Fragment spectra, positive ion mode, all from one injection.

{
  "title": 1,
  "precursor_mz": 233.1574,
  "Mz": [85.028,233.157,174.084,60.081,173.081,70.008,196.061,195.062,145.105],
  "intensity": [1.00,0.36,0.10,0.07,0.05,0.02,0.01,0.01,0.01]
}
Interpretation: Fragments with one fitting formula: 60.081 C3H10N+. Ranked ion formulas (unconfirmed): C12H25O2S+ 0.34.

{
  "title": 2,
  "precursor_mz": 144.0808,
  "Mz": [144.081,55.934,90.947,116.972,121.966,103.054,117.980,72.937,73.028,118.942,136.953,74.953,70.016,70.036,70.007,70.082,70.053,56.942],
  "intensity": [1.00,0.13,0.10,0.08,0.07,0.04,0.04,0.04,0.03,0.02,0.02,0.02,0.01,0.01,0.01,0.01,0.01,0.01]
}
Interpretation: Fragments with one fitting formula: 103.054 C8H7+.

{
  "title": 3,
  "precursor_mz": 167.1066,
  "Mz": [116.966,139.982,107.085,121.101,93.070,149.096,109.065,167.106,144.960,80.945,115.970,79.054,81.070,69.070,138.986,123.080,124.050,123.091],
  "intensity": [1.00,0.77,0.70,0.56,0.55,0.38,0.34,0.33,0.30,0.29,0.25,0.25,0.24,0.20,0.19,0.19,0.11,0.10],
  "annotation": ["","","C8H11+ (loss of C2H4O2)","C9H13+ (loss of CH2O2)","C7H9+ (loss of C3H6O2)","C10H13O+ (loss of H2O)","C7H9O+ (loss of C3H6O)","C10H15O2+ precursor","","","","C6H7+ (loss of C4H8O2)","C6H9+ (loss of C4H6O2)","C5H9+ (loss of C5H6O2)","","C8H11O+ (loss of C2H4O)","",""]
}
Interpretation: Ion formula probably C10H15O2+. Estimated probability 0.82.

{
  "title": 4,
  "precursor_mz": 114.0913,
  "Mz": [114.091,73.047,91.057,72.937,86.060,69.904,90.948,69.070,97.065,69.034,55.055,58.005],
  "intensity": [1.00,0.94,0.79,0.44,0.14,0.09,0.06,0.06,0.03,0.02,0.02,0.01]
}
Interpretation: C6H12NO+; most likely C6H11NO as [M+H]+. No structure assigned. Much of the strong signal is not assigned to this ion.

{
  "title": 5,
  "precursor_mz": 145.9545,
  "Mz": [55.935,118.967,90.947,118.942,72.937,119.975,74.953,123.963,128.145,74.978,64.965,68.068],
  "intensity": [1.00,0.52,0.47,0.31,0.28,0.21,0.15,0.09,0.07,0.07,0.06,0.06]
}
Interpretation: Reads as inorganic or metal-containing ion. Estimated probability 0.80.

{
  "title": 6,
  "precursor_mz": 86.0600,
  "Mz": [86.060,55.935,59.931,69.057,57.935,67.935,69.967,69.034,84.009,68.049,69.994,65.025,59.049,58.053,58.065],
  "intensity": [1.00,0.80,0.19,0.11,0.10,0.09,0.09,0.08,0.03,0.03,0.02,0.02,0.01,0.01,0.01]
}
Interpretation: C4H8NO+; most likely C4H7NO as [M+H]+. No structure assigned.

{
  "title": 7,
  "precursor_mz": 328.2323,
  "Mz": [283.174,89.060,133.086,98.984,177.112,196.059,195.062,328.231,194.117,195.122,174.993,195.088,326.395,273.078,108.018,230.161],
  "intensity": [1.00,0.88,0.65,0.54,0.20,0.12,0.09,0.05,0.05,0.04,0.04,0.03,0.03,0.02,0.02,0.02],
  "annotation": ["C12H27O7+ (loss of C2H7N)","C4H9O2+","C6H13O3+","","C8H17O4+","","","C14H34NO7+ precursor","","C8H19O5+","","","","","",""]
}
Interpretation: Tentatively CCOCCOCCOCCOCCOCCOCCO (C14H30O7, [M+NH4]+). Estimated probability 0.50.
Structure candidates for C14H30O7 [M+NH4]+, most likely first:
CCOCCOCCOCCOCCOCCOCCO 0.50
other 0.50

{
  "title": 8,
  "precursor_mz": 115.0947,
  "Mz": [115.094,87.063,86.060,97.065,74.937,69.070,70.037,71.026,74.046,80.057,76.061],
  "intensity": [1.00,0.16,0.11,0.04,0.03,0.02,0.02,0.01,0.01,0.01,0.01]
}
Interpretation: Mass differences fit C2H4 to 87.063, C2H7N to 70.037.
